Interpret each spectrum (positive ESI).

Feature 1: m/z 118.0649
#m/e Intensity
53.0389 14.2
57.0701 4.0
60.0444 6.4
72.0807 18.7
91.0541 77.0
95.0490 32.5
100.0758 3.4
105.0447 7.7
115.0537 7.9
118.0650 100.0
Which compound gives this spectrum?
Best ion formula, uncertain: C8H8N+. This scan alone may not settle the call. (p = 0.73). Elutes at 160 s.
Peak formulas, by exact mass: m/z 53.0389 C4H5+ (loss of C4H3N); m/z 91.0541 C7H7+ (loss of HCN); m/z 118.0650 C8H8N+ (precursor)

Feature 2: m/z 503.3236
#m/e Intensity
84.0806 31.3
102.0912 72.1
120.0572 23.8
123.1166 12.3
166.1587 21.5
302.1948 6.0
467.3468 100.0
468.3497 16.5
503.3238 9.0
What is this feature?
Mass differences fit HCl to 467.3468. Fragments with one fitting formula: 166.1587 C11H20N+, 123.1166 C9H15+, 102.0912 C5H12NO+, 84.0806 C5H10N+. Commonly read as 84.0806 (lysine or pipecolate immonium), though other structures fit. No confident formula. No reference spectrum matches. Elutes at 164 s.

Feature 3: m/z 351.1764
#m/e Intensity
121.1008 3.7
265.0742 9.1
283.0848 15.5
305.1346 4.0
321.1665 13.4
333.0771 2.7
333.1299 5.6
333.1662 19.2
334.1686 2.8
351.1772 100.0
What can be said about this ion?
C17H28NaO6+; most likely C17H28O6 as [M+Na]+. No structure assigned. (p = 0.87). Elutes at 163 s.
Peak formulas, by exact mass: m/z 121.1008 C9H13+; m/z 305.1346 C15H22NaO5+ (loss of C2H6O); m/z 321.1665 C16H26NaO5+ (loss of CH2O); m/z 333.1662 C17H26NaO5+ (loss of H2O); m/z 351.1772 C17H28NaO6+ (precursor)

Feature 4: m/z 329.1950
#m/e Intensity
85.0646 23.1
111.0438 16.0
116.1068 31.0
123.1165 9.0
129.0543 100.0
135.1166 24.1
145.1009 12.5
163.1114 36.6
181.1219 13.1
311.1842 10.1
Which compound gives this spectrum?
C17H29O6+; most likely C17H28O6 as [M+H]+. No structure assigned. (p = 0.88). Elutes at 162 s.
Peak formulas, by exact mass: m/z 85.0646 C5H9O+; m/z 111.0438 C6H7O2+; m/z 123.1165 C9H15+; m/z 129.0543 C6H9O3+; m/z 135.1166 C10H15+; m/z 145.1009 C11H13+; m/z 163.1114 C11H15O+; m/z 181.1219 C11H17O2+; m/z 311.1842 C17H27O5+ (loss of H2O)

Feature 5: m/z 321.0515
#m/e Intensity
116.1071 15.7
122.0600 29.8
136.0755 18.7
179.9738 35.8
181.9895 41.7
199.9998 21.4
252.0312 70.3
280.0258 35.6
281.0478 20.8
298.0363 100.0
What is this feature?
Reads as iron adduct ion (FeC13H17N2O4+). This scan alone may not settle the call. (p = 0.70). Elutes at 166 s.

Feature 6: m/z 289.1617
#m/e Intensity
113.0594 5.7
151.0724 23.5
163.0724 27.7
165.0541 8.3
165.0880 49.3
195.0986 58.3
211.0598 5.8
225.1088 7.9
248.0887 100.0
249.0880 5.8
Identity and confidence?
Best ion formula, uncertain: C10H21N6O4+. Elutes at 166 s.

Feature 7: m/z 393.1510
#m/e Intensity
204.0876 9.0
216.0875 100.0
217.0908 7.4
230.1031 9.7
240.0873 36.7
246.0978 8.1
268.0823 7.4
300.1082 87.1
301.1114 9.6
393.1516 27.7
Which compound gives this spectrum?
Tentatively COC(=O)NC(C(=O)OC)C(O)Cc1c(C)nc2n(C)c3nc[nH]c3c(=O)n12 (C16H20N6O6, [M+H]+). (p = 0.67). Elutes at 158 s.
Peak formulas, by exact mass: m/z 204.0876 C9H10N5O+; m/z 216.0875 C10H10N5O+; m/z 230.1031 C11H12N5O+; m/z 240.0873 C12H10N5O+; m/z 246.0978 C11H12N5O2+; m/z 268.0823 C13H10N5O2+; m/z 300.1082 C14H14N5O3+ (loss of C2H7NO3); m/z 393.1516 C16H21N6O6+ (precursor)
Structure candidates for C16H20N6O6 [M+H]+, most likely first: 67% COC(=O)NC(C(=O)OC)C(O)Cc1c(C)nc2n(C)c3nc[nH]c3c(=O)n12; 3% COC(=O)NC(CC(O)c1c(C)nc2n(C)c3nc[nH]c3c(=O)n12)C(=O)OC (in silico); 30% not listed

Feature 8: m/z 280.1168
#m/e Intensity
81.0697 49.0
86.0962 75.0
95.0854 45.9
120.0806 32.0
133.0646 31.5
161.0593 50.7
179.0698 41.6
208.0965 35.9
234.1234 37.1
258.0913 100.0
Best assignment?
The ion is C14H18NO5+. This scan alone may not settle the call. (p = 0.93). Elutes at 167 s.
Peak formulas, by exact mass: m/z 81.0697 C6H9+; m/z 86.0962 C5H12N+; m/z 95.0854 C7H11+; m/z 120.0806 C8H10N+; m/z 133.0646 C9H9O+; m/z 161.0593 C10H9O2+; m/z 179.0698 C10H11O3+; m/z 208.0965 C11H14NO3+ (loss of C3H4O2)
Structure candidates, most likely first: 26% C=C1C(O)C2(C(=O)N1OC)C(=CCC)C=CC(=O)C2O as [M+H]+; 7% CCC=C1C=CC(=O)C(O)C12C(=O)N(OC)C1(C)OC21 as [M+H]+; 4% CC=CC1C=CC(=O)C(O)C12C(=O)N(OC)C(C)(O)C2O as [M+H-H2O]+; 63% not listed

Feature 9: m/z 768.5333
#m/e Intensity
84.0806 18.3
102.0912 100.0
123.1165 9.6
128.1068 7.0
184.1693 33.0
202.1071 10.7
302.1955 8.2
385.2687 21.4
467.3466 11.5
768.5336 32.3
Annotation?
Fragments with one fitting formula: 128.1068 C7H14NO+, 123.1165 C9H15+, 102.0912 C5H12NO+, 84.0806 C5H10N+. Commonly read as 84.0806 (lysine or pipecolate immonium), though other structures fit. No confident formula. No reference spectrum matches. Elutes at 162 s.

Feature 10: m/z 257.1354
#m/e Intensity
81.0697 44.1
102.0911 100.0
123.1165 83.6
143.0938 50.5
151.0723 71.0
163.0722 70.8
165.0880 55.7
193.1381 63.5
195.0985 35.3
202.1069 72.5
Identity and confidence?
Fragments with one fitting formula: 102.0911 C5H12NO+, 81.0697 C6H9+. No confident formula. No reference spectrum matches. Elutes at 158 s.

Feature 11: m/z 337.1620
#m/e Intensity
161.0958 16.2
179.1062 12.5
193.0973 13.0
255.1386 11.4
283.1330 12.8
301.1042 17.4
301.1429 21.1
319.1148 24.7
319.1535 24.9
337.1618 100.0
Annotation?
Reads as calcium adduct ion (CaC16H29N2OS+). (p = 0.53). Elutes at 166 s.

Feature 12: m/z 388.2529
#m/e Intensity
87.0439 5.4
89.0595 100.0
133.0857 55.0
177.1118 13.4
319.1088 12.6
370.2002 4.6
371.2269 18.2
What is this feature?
Likely Octaethylene glycol, OCCOCCOCCOCCOCCOCCOCCOCCO (C16H34O9, [M+NH4]+). (p = 0.89). Elutes at 162 s.
Peak formulas, by exact mass: m/z 87.0439 C4H7O2+; m/z 89.0595 C4H9O2+ (piece *CCOCCO); m/z 133.0857 C6H13O3+ (piece *CCOCCOCCO); m/z 177.1118 C8H17O4+ (piece *CCOCCOCCOCCO); m/z 371.2269 C16H35O9+ (loss of NH3)
Structure candidates for C16H34O9 [M+NH4]+, most likely first: 89% Octaethylene glycol, OCCOCCOCCOCCOCCOCCOCCOCCO; 11% not listed

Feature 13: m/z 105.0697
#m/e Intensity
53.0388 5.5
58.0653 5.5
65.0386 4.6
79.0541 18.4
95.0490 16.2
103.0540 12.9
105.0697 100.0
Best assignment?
The ion is C8H9+. Elutes at 163 s.

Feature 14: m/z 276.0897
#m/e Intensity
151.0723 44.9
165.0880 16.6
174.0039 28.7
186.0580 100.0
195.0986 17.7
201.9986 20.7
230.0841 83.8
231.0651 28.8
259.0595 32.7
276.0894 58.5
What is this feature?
Reads as calcium adduct ion (CaC13H18NO3+). (p = 0.56). Elutes at 158 s.

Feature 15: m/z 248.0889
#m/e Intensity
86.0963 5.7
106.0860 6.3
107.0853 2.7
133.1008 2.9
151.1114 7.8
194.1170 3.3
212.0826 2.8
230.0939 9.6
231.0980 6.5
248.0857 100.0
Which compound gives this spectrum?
Fragments with one fitting formula: 151.1114 C10H15O+, 107.0853 C8H11+, 106.0860 C4H12NO2+, 86.0963 C5H12N+. Commonly read as 86.0963 (leucine or isoleucine immonium), though other structures fit. No confident formula. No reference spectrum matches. Elutes at 163 s.

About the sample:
Sample origin: Alternaria
Acquired on: Q Exactive
Run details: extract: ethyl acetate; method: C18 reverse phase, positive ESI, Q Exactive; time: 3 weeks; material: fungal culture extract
Title: Chemical and Genetic Fungal Diversity
